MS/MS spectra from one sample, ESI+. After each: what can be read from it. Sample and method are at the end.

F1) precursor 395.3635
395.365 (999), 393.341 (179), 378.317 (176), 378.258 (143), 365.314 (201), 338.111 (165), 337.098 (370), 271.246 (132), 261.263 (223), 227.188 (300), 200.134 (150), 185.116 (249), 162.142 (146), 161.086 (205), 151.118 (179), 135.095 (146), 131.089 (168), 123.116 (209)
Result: Ion formula probably C29H47+. This scan alone may not settle the call. Much of the strong signal is not assigned to this ion. RT = 569 s

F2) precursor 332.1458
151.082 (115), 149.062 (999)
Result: Ion formula C18H22NO5+; adduct and structure open. This scan alone may not settle the call. Much of the strong signal is not assigned to this ion. RT = 569 s

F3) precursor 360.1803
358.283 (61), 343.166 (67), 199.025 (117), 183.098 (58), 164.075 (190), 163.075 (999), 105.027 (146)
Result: Ion formula probably C20H26NO5+. This scan alone may not settle the call. RT = 571 s.
Candidates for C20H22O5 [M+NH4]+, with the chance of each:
30% Di(propylene glycol) dibenzoate, CC(COCC(C)OC(=O)c1ccccc1)OC(=O)c1ccccc1
6% 2-(2-benzoyloxypropoxy)propyl benzoate, CC(COC(=O)c1ccccc1)OCC(C)OC(=O)c1ccccc1
6% 3-(2-benzoyloxypropoxy)propyl benzoate, CC(COCCCOC(=O)c1ccccc1)OC(=O)c1ccccc1
58% not listed
Peak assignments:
163.075 C10H11O2+

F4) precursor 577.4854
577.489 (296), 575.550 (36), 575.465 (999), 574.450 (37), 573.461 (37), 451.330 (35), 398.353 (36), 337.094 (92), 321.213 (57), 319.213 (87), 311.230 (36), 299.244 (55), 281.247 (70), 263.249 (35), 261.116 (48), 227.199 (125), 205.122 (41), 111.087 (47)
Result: Ion formula probably C36H65O5+. This scan alone may not settle the call. RT = 573 s

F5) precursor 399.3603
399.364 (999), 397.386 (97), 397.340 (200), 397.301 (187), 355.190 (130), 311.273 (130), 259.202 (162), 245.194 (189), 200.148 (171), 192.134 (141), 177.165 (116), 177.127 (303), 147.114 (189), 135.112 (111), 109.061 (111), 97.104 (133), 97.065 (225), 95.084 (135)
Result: Formula candidates: C23H47N2O3+ 0.11. RT = 575 s

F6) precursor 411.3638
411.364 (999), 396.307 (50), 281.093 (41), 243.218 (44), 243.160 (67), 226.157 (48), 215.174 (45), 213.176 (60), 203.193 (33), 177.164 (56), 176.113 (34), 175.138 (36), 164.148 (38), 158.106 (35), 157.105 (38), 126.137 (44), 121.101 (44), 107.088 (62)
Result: Ion formula probably C29H47O+. This scan alone may not settle the call. RT = 581 s

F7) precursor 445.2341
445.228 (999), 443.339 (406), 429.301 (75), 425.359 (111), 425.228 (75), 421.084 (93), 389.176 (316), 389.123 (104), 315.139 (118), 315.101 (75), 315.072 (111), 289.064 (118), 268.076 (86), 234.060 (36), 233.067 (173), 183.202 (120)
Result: Ion formula probably C20H39NaO7P+. This scan alone may not settle the call. RT = 582 s

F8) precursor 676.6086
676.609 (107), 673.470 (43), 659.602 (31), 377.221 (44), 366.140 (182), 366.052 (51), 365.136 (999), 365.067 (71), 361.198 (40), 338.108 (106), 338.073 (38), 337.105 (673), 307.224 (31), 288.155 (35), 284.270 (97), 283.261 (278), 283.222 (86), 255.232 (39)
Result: Ion formula probably C39H82NO7+. RT = 585 s

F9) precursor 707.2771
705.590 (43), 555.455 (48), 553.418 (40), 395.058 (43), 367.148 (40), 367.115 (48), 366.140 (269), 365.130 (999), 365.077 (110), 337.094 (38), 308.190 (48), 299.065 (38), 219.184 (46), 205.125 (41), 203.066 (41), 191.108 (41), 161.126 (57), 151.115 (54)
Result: Ion formula probably C40H44NaO10+. Another ion of the same compound would help confirm this. RT = 590 s.
Peak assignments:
203.066 C10H12NaO3+
191.108 C12H15O2+

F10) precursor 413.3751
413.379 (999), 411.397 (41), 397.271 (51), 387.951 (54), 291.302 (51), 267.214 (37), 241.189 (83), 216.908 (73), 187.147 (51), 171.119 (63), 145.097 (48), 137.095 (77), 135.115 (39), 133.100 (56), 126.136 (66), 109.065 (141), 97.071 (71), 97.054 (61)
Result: Ion formula probably C29H49O+. This scan alone may not settle the call. RT = 593 s

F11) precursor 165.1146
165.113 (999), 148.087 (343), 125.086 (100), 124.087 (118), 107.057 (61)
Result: Ion formula probably C8H13N4+. This scan alone may not settle the call. RT = 596 s.
Peak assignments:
165.113 precursor
148.087 C8H10N3+
124.087 C6H10N3+

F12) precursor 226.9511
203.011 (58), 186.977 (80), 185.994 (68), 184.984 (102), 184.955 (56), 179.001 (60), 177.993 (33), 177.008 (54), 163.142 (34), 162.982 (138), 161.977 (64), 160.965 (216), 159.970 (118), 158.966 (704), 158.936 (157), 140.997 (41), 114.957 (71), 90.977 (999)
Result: Reads as inorganic or metal-containing ion. RT = 596 s

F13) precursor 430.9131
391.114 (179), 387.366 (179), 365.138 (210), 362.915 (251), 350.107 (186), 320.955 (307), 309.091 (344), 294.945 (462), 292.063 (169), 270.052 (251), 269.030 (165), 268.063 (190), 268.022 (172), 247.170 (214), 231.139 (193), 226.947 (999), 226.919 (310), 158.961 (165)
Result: Reads as inorganic or metal-containing ion. This scan alone may not settle the call. RT = 596 s

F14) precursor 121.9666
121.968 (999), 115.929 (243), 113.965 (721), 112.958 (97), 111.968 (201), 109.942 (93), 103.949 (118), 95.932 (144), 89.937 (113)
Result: Reads as inorganic or metal-containing ion. This scan alone may not settle the call. RT = 598 s

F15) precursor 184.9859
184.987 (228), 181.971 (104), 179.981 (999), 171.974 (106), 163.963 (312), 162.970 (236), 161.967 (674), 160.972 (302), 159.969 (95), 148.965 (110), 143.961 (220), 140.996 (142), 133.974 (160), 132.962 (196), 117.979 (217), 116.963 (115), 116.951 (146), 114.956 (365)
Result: Reads as inorganic or metal-containing ion. RT = 598 s

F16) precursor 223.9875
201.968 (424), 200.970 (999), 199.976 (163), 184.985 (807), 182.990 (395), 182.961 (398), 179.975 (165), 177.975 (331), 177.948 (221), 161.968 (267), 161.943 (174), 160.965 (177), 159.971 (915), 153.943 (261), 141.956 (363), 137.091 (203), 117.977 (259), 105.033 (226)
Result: Reads as inorganic or metal-containing ion. This scan alone may not settle the call. RT = 598 s

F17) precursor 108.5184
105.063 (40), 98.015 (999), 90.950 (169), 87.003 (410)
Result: Reads as inorganic or metal-containing ion. This scan alone may not settle the call. RT = 599 s

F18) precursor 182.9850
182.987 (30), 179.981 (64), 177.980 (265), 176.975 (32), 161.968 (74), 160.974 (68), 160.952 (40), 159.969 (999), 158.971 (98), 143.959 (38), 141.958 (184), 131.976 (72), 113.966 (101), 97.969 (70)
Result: Reads as inorganic or metal-containing ion. RT = 599 s

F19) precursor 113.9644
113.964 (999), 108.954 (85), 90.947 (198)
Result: Reads as iron adduct ion (FeC2H4NO+). This scan alone may not settle the call. RT = 599 s

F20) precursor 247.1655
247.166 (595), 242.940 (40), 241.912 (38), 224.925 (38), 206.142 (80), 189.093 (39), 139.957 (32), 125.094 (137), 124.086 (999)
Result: Ion formula C12H19N6+; adduct and structure open. This scan alone may not settle the call. RT = 599 s.
Peak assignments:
247.166 precursor
206.142 C10H16N5+
124.086 C6H10N3+

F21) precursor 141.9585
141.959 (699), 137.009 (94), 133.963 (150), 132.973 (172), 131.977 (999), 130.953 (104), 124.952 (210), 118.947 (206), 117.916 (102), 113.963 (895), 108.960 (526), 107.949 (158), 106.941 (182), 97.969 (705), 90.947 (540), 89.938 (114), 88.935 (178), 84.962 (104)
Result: Reads as inorganic or metal-containing ion. RT = 599 s

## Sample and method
Organism: Homo sapiens
Acquired on: maXis
Method: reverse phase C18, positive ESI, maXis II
Extract: 80% methanol
Treatment: decomposition of donor body outdoors
Clinical group: deceased
Material: skin swab
Title: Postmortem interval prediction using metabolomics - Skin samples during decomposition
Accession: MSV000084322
